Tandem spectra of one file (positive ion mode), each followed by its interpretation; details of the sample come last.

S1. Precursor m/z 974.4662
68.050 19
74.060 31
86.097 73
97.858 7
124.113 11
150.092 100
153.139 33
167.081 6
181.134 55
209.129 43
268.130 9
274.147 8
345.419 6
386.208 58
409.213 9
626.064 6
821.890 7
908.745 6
Small ions: 153.139 C9H17N2+, 124.113 C8H14N+, 86.097 C5H12N+, 74.060 C3H8NO+, 68.050 C4H6N+. Possible markers: 86.097 (leucine or isoleucine immonium). It comes off at 3.7 min.

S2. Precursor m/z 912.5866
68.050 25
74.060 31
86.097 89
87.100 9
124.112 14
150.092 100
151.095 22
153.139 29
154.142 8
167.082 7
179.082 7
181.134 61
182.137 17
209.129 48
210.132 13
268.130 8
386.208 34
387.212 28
Small ions: 153.139 C9H17N2+, 124.112 C8H14N+, 86.097 C5H12N+, 74.060 C3H8NO+, 68.050 C4H6N+. Possible markers: 86.097 (leucine or isoleucine immonium). It comes off at 3.7 min.

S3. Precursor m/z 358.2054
67.055 32 C5H7+
79.055 23 C6H7+
81.070 35 C6H9+
81.097 13
93.070 29 C7H9+
95.086 19 C7H11+
107.086 16 C8H11+
109.101 14 C8H13+
121.102 23 C9H13+
126.022 100 C2H8NO3S+
135.117 34 C10H15+
145.102 11 C11H13+
147.117 10 C11H15+
149.133 16 C11H17+
159.118 10 C12H15+
215.180 28 C16H23+
233.190 44 C16H25O+
358.208 20 C18H32NO4S+ precursor
A weak lead: FA 16:3 amide of taurine, C18H31NO4S, [M+H]+. Confidence 0.76. It comes off at 7.8 min.

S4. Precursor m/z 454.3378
57.070 24 C4H9+
59.050 18 C3H7O+
71.086 17 C5H11+
85.102 16 C6H13+
87.044 36 C4H7O2+
89.060 60 C4H9O2+
103.039 100 C4H7O3+
103.076 9 C5H11O2+
107.071 7 C4H11O3+
131.071 14 C6H11O3+
133.086 28 C6H13O3+
147.066 9 C6H11O4+
163.098 12
175.097 9 C8H15O4+
177.113 12 C8H17O4+
251.151 7
269.161 7 C11H25O7+
297.155 30 C12H25O8+
Tentatively CCCCCCCCCCOCCOCCOCCOCCOCCOCC(=O)O or a related isomer (C22H44O8, [M+NH4]+). Class: Carboxylic acids and derivatives. Confidence 0.54. It comes off at 9.4 min.
Candidates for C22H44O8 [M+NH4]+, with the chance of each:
- 0.54 CCCCCCCCCCOCCOCCOCCOCCOCCOCC(=O)O
- 0.46 not listed

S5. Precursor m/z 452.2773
80.985 10
80.991 18
80.996 13 C2H2NaO2+
142.908 6
378.205 34 C22H29NNaO3+ loss of C4H10O
452.279 100 C26H39NNaO4+ precursor
Ion formula probably C26H39NNaO4+. Class: Prenol lipids. Confidence 0.57. It comes off at 9.6 min.

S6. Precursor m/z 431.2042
73.959 6
105.070 9 C8H9+
118.021 6
205.123 43 C13H17O2+
431.205 100 C22H32NaO7+ precursor
Ion formula probably C22H32NaO7+. Confidence 0.62. It comes off at 9.6 min.

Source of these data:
Species: Cyanobacteria
MS platform: Q Exactive
Method: Q Exactive positive, data-dependent top 8
Title: Cyanobacteria 2286 metabolomics on Q Exactive
MassIVE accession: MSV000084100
